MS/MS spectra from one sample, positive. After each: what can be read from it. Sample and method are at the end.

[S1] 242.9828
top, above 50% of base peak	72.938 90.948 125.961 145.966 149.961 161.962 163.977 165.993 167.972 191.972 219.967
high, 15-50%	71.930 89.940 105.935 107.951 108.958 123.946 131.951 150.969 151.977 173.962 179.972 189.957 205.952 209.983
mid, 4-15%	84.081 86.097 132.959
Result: Reads as inorganic or metal-containing ion. It comes off at 7.0 min.

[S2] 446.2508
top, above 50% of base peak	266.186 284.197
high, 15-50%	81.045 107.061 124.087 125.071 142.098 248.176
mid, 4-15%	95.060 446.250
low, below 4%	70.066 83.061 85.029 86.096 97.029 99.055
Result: Ion C20H36N3O8+, likely [M+H]+ of C20H35N3O8; structure open. It comes off at 7.3 min.
Peak formulas, by exact mass: 446.250 C20H36N3O8+ (precursor) | 284.197 C14H26N3O3+ | 266.186 C14H24N3O2+ | 248.176 C14H22N3O+ | 142.098 C6H12N3O+ | 125.071 C6H9N2O+ | 124.087 C6H10N3+ | 107.061 C6H7N2+ | 95.060 C5H7N2+ | 81.045 C4H5N2+

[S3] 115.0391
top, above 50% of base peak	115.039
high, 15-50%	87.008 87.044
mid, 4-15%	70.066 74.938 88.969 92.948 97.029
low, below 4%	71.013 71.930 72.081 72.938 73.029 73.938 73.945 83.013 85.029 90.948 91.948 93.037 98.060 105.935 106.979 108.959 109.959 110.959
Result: Mass differences fit H2O to 97.029, CO to 87.044, C2H4 to 87.008. Small ions: 97.029 C5H5O2+, 87.044 C4H7O2+, 87.008 C3H3O3+. No formula scored well. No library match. It comes off at 7.3 min.

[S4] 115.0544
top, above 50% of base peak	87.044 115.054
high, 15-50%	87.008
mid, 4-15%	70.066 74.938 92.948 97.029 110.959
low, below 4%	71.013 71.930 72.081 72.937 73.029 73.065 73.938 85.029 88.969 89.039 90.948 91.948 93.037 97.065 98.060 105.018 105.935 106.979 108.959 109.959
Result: No formula scored well. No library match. It comes off at 7.4 min.

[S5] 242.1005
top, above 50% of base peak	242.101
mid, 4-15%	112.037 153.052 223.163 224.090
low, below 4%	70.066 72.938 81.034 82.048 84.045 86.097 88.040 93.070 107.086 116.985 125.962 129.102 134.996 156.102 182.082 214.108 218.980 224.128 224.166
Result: [M+Na]+ of C9H17NO5; probably pantothenic acid, CC(C)(CO)C(O)C(=O)NCCC(=O)O or a near isomer. It comes off at 7.0 min.
Structure candidates for C9H17NO5 [M+Na]+, most likely first: 0.42 pantothenic acid, CC(C)(CO)C(O)C(=O)NCCC(=O)O | 0.58 other
Peak formulas, by exact mass: 242.101 C9H17NNaO5+ (precursor) | 224.090 C9H15NNaO4+ loss of H2O | 182.082 C9H12NO3+ loss of H5NaO2 | 156.102 C8H14NO2+ loss of CH3NaO3 | 153.052 C6H10NaO3+ loss of C3H7NO2 | 112.037 C3H7NNaO2+ | 107.086 C8H11+ | 93.070 C7H9+ | 88.040 C3H6NO2+ | 86.097 C5H12N+ | 84.045 C4H6NO+ | 81.034 C5H5O+ | 70.066 C4H8N+

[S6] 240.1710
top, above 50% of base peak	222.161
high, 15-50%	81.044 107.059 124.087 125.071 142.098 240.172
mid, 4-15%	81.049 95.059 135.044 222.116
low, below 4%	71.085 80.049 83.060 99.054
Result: Likely CCCCCC(=O)NC(CO)Cc1cnc[nH]1 (C12H21N3O2, [M+H]+). Likely class: Fatty Acyls. It comes off at 7.1 min.
Structure candidates for C12H21N3O2 [M+H]+, most likely first: 0.73 CCCCCC(=O)NC(CO)Cc1cnc[nH]1 | 0.27 other
Peak formulas, by exact mass: 240.172 C12H22N3O2+ (precursor) | 222.161 C12H20N3O+ loss of H2O | 142.098 C6H12N3O+ (*NC(CO)Cc1cnc[nH]1) | 125.071 C6H9N2O+ (*C(CO)Cc1cnc[nH]1) | 124.087 C6H10N3+

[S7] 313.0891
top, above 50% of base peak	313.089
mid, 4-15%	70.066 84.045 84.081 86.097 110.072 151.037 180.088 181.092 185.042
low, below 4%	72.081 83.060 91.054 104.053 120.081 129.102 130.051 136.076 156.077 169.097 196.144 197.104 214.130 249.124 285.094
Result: Mass differences fit C6H10O5 to 151.037. Small ions: 110.072 C5H8N3+, 86.097 C5H12N+, 84.081 C5H10N+, 84.045 C4H6NO+, 83.060 C4H7N2+, 72.081 C4H10N+, 70.066 C4H8N+. No formula scored well. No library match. It comes off at 7.3 min.

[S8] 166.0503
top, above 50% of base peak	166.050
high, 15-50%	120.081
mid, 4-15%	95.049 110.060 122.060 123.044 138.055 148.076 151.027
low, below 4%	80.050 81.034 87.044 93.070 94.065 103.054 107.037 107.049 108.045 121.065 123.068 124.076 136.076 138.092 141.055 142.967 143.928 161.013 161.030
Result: Ion C8H8NO3+, likely [M+H]+ of C8H7NO3; structure open. It comes off at 7.0 min.
Structure candidates for C8H7NO3 [M+H]+, most likely first: 0.45 Coixol, COc1ccc2nc(O)oc2c1 | 0.11 5-methoxy-3H-1,3-benzoxazol-2-one, COc1ccc2oc(=O)[nH]c2c1 | 0.44 other
Peak formulas, by exact mass: 166.050 C8H8NO3+ (precursor) | 151.027 C7H5NO3+• | 138.055 C7H8NO2+ loss of CO | 123.044 C7H7O2+ loss of HNCO | 122.060 C7H8NO+ loss of CO2 | 110.060 C6H8NO+ loss of C2O2 | 108.045 C6H6NO+ loss of C2H2O2 | 95.049 C6H7O+ loss of C2HNO2 | 80.050 C5H6N+ loss of C3H2O3

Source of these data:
Source given for the study: Solanum lycopersicum
Instrument: Q Exactive
Preparation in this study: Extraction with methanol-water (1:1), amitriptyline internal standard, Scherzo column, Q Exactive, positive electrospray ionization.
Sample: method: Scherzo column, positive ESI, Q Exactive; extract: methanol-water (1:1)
Dataset: Tomato Endophyte Positive Mode
